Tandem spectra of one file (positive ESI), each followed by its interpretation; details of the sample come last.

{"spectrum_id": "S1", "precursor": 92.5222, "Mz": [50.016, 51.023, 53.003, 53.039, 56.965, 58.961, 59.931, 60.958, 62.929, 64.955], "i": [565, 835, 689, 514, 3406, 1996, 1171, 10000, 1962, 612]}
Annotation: Not annotated. It comes off at 280 s.

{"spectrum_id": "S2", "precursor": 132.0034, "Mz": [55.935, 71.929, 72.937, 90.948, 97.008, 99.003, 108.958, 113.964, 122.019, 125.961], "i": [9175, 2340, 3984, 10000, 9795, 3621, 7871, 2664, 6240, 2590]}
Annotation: No confident match or formula. It comes off at 60 s.

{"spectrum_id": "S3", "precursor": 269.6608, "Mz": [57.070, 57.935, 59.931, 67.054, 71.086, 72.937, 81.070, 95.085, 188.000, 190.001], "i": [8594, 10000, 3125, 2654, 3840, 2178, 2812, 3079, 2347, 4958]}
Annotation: By mass alone: 67.054 C5H7+, 57.070 C4H9+. It comes off at 782 s.

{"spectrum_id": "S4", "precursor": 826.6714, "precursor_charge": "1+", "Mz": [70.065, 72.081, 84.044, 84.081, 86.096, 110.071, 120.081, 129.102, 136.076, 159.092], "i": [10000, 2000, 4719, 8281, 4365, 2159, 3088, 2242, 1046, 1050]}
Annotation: By mass alone: 159.092 C10H11N2+, 136.076 C8H10NO+, 129.102 C6H13N2O+, 120.081 C8H10N+, 110.071 C5H8N3+, 86.096 C5H12N+, 84.081 C5H10N+, 84.044 C4H6NO+, 72.081 C4H10N+, 70.065 C4H8N+. It comes off at 536 s.

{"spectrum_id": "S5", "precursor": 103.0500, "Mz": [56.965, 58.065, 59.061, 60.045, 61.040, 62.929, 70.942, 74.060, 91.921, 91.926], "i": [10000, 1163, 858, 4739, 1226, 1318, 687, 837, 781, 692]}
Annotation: Ion C3H7N2O2+, likely [M+H]+ of C3H6N2O2; structure open. Much of the strong signal is not assigned to this ion. It comes off at 898 s.

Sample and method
Organism: Homo sapiens
MS platform: Q Exactive
Material: plasma
Clinical group: first episode psychosis
Title: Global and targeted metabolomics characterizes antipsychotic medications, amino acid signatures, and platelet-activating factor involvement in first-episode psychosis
